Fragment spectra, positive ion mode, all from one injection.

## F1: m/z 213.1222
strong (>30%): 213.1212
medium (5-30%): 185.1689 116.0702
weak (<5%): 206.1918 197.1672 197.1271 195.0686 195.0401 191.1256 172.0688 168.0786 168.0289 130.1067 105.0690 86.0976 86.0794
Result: Ion formula probably C10H17N2O3+. RT 119 s.

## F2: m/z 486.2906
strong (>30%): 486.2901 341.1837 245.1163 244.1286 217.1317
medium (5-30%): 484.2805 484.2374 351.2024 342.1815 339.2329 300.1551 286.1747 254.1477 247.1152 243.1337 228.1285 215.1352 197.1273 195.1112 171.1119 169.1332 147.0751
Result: Ion formula probably C22H40N5O7+. A better scan would help confirm this. RT 136 s.
Peaks:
  147.0751 C5H11N2O3+
  169.1332 C9H17N2O+
  171.1119 C8H15N2O2+
  197.1273 C10H17N2O2+
  228.1285 C5H18N5O5+
  243.1337 C11H19N2O4+
  244.1286 C10H18N3O4+
  245.1163 C15H17O3+
  247.1152 C11H19O6+
  300.1551 C13H22N3O5+
  342.1815 C19H24N3O3+
  351.2024 C17H27N4O4+
  486.2901 C22H40N5O7+ (precursor)

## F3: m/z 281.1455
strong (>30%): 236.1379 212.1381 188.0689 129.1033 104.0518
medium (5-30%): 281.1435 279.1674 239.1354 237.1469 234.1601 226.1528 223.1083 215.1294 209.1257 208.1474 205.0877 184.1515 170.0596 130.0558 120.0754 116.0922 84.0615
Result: Neutral losses: C2H2O to 239.1354. No formula scored well. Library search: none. RT 137 s.

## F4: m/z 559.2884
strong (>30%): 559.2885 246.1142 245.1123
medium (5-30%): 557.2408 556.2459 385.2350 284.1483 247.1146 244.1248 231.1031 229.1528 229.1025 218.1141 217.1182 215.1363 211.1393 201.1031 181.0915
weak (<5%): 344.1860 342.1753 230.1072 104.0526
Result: Ion formula probably C24H43N6O7S+. RT 143 s.
Possible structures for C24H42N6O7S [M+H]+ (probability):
  CCC(C)C(NC(=O)C1CCCN1C(=O)C(N)CCSC)C(=O)NC(CCC(N)=O)C(=O)NC(C)C(=O)O 0.12
  CSCCC(N)C(=O)N1CCCC1C(=O)NC(CC(C)C)C(=O)NC(CCC(N)=O)C(=O)NC(C)C(=O)O (in silico) 0.05
  not listed 0.83
Peaks:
  104.0526 C4H10NS+
  211.1393 C6H19N4O4+
  218.1141 C8H16N3O4+
  229.1528 C11H21N2O3+
  559.2885 C24H43N6O7S+ (precursor)

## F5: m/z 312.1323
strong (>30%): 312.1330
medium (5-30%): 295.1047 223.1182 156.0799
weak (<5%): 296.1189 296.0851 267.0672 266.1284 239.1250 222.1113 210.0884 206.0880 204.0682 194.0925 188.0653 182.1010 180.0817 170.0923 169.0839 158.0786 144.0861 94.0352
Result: Ion formula probably C17H18N3O3+. A better scan would help confirm this. RT 213 s.
Peaks:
  156.0799 C11H10N+
  170.0923 C7H12N3O2+
  180.0817 C13H10N+
  194.0925 C9H12N3O2+
  210.0884 C9H12N3O3+
  266.1284 C16H16N3O+ loss of CH2O2
  295.1047 C17H15N2O3+ loss of NH3
  312.1330 C17H18N3O3+ (precursor)

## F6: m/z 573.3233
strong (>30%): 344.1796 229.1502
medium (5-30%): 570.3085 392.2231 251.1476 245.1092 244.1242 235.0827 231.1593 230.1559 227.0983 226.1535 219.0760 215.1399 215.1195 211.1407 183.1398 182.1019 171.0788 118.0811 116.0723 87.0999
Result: Low-mass fragments fit 116.0723 C5H10NO2+. No formula scored well. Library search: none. RT 235 s.

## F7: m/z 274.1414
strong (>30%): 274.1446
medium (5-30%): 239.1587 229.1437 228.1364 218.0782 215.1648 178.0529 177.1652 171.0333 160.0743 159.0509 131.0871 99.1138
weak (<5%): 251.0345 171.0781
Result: Neutral losses: CH2O2 to 228.1364, C4H8 to 218.0782. No formula scored well. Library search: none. RT 270 s.

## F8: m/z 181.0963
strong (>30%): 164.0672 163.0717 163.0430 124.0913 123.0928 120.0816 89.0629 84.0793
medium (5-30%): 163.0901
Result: Ion formula probably C9H13N2O2+. RT 280 s.
Peaks:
  84.0793 C5H10N+ loss of C4H3NO2
  120.0816 C8H10N+ loss of CH3NO2
  123.0928 C7H11N2+ loss of C2H2O2

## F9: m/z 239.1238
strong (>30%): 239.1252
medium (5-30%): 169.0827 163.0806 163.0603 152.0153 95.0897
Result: Composition C11H20NaO4+; not identified further. This ion alone may not settle the call. RT 290 s.

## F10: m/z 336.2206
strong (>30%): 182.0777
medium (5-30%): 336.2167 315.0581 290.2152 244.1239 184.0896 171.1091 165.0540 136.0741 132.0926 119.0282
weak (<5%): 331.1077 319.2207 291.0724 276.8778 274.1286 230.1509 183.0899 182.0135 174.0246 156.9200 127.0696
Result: Tentative formulas, best first: C16H34NO4S+ 0.10. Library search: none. RT 299 s.

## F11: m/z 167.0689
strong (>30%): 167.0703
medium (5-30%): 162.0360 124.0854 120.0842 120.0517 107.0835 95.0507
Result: Composition C9H11O3+; not identified further. A better scan would help confirm this. RT 312 s.

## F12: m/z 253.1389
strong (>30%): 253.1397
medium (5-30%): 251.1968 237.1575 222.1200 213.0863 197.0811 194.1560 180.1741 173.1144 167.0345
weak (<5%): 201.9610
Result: Composition C12H22NaO4+; not identified further. This ion alone may not settle the call. RT 340 s.

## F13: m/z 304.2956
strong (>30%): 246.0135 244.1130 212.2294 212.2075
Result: Ion formula probably C21H38N+. A better scan would help confirm this. RT 350 s.

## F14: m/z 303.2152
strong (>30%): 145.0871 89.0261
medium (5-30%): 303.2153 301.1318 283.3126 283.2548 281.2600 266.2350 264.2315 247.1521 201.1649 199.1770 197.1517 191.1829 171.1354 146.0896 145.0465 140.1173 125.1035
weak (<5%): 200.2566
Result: Composition C16H31O5+; not identified further. A better scan would help confirm this. Much of the strong signal is not assigned to this ion. RT 405 s.

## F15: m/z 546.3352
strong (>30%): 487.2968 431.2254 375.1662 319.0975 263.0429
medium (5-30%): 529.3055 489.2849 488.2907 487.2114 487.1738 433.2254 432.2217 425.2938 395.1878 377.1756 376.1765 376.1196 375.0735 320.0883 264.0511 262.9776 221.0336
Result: Tentative formulas, best first: C30H48N3O4S+ 0.13. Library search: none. RT 413 s.

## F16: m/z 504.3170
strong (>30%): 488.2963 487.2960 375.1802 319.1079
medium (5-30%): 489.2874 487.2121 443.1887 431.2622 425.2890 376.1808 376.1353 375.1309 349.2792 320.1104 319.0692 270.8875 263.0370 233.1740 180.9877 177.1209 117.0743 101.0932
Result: Ion formula probably C31H42N3O3+. A better scan would help confirm this. RT 413 s.

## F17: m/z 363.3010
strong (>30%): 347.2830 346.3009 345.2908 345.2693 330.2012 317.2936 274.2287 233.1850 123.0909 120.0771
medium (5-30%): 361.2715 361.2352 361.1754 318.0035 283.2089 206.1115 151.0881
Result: Neutral losses: H2O to 345.2908, CH2O2 to 317.2936. Tentative formulas, best first: C22H39N2O2+ 0.66. The first would be C22H38N2O2 as [M+H]+. Assuming C22H39N2O2+: peaks explained: 345.2908 C22H37N2O+, 317.2936 C21H37N2+, 151.0881 C8H11N2O+, 123.0909 C7H11N2+. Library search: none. RT 418 s.

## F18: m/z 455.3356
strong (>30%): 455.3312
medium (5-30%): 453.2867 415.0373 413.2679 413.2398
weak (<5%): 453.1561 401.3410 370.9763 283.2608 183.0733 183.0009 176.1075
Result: Ion formula probably C24H48NaO6+. This ion alone may not settle the call. RT 450 s.

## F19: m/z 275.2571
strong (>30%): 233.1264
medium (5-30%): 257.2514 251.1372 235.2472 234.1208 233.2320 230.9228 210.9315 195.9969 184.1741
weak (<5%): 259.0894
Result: Ion formula probably C16H35O3+. This ion alone may not settle the call. Much of the strong signal is not assigned to this ion. RT 458 s.

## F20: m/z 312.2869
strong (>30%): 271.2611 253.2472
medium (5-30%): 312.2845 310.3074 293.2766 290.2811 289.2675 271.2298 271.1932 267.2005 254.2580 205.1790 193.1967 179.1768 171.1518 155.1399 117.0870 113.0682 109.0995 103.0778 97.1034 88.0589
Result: Ion formula probably C19H38NO2+. A better scan would help confirm this. Much of the strong signal is not assigned to this ion. RT 476 s.

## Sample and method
Species: Staphylococcus warneri
Acquired on: maXis
Medium: Tryptic Soy Broth
Setting: healthy human skin isolate
Extract: methanol
Material: bacterial culture supernatant extract
Study: Staphylococcus healthy skin isolates
